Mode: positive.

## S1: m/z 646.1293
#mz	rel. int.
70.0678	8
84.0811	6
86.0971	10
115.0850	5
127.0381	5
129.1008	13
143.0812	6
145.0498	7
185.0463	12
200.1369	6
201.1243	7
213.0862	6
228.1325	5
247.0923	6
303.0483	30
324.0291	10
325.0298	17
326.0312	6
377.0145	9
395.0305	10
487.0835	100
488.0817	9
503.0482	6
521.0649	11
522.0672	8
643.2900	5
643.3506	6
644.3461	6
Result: Low-mass fragments fit 145.0498 C6H9O4+, 143.0812 C6H11N2O2+, 84.0811 C5H10N+. It comes off at 3.5 min.

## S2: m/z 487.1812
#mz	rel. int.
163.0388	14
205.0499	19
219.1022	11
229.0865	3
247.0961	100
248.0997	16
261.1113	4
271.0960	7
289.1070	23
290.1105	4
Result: C22H31O12+; most likely C22H30O12 as [M+H]+. No structure assigned. Confidence 0.82. It comes off at 3.5 min.
Possible structures for C22H30O12 [M+H]+ (probability): CC(C)(O)CC(O)Oc1c(CCC(=O)O)c(OC2OC(CO)C(O)C(O)C2O)cc2occc12 (0.12) | CC(C)(O)C(O)COc1c(OC2OC(CO)C(O)C(O)C2O)c(CCC(=O)O)cc2ccoc12 (in silico) (0.06) | something else (0.82)
Peak assignments: 163.0388: C9H7O3+ | 205.0499: C11H9O4+ | 219.1022: C13H15O3+ | 247.0961: C14H15O4+ | 289.1070: C16H17O5+

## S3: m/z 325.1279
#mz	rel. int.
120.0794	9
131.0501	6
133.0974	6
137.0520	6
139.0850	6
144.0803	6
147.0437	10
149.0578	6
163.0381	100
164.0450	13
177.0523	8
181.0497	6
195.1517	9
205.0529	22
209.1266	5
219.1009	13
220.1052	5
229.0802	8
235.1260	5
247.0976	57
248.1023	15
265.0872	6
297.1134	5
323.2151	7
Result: Low-mass fragments fit 144.0803 C10H10N+, 133.0974 C5H13N2O2+. It comes off at 3.6 min.

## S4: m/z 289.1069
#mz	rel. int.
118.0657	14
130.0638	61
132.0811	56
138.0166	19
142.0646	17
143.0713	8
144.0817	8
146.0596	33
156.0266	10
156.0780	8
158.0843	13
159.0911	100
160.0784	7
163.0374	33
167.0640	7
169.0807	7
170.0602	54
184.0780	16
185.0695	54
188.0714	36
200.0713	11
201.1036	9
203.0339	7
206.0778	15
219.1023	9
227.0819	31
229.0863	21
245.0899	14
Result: Mass differences fit C2H4O2 to 229.0863. Low-mass fragments fit 159.0911 C10H11N2+, 142.0646 C10H8N+, 132.0811 C9H10N+. Possible markers: 159.0911 (tryptophan immonium). It comes off at 3.6 min.

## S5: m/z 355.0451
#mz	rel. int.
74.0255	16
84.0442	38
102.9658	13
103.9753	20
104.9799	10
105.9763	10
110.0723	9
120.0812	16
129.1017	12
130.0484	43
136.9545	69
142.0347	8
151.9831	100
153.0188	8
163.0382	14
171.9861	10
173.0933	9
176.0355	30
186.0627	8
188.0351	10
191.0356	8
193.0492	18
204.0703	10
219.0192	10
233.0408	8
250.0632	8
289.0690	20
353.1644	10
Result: Low-mass fragments fit 129.1017 C6H13N2O+, 120.0812 C8H10N+, 84.0442 C4H6NO+. Possible markers: 120.0812 (phenylalanine immonium), 84.0442 (glutamate or glutamine fragment). It comes off at 3.7 min.

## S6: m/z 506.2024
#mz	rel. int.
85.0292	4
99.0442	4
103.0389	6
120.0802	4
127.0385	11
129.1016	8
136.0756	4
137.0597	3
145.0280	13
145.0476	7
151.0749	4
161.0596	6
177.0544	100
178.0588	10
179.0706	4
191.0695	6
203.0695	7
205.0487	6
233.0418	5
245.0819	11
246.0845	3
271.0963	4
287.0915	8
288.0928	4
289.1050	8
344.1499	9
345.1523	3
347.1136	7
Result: Tentative composition C25H32NO10+. Confidence 0.67. It comes off at 3.9 min.
Peak assignments: 103.0389: C4H7O3+ | 127.0385: C6H7O3+ | 145.0280: C9H5O2+ | 151.0749: C9H11O2+ | 161.0596: C10H9O2+ | 177.0544: C10H9O3+ | 191.0695: C11H11O3+ | 203.0695: C12H11O3+ | 205.0487: C11H9O4+ | 271.0963: C16H15O4+ | 287.0915: C16H15O5+ | 344.1499: C19H22NO5+

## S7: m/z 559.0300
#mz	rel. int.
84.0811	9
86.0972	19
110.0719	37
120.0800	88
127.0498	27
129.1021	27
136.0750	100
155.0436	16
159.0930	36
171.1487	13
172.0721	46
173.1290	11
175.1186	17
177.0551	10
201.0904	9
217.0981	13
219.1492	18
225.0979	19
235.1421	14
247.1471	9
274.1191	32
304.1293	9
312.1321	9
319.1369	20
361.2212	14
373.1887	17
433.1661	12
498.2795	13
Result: Low-mass fragments fit 171.1487 C9H19N2O+, 136.0750 C8H10NO+, 129.1021 C6H13N2O+, 127.0498 C5H7N2O2+, 84.0811 C5H10N+. Possible markers: 136.0750 (tyrosine immonium). It comes off at 3.9 min.

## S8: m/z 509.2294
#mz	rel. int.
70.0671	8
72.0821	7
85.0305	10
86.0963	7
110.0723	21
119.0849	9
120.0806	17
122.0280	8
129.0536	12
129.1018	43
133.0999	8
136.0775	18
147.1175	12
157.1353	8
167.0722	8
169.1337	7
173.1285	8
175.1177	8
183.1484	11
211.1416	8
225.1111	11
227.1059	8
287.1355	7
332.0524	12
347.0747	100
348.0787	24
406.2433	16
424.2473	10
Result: Low-mass fragments fit 173.1285 C8H17N2O2+, 169.1337 C9H17N2O+, 129.1018 C6H13N2O+, 120.0806 C8H10N+, 119.0849 C9H11+, 86.0963 C5H12N+. Possible markers: 120.0806 (phenylalanine immonium). It comes off at 4.0 min.

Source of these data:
Source given for the study: food metagenome
MS platform: maXis
Material: Salsa_NFS
Food category: food_source_plant
Method: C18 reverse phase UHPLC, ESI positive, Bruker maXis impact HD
Extract: ethanol-water (19:1)
Setting: solid material, frozen
Title: GFOP - Food - Beverage - Data set 1
Tags: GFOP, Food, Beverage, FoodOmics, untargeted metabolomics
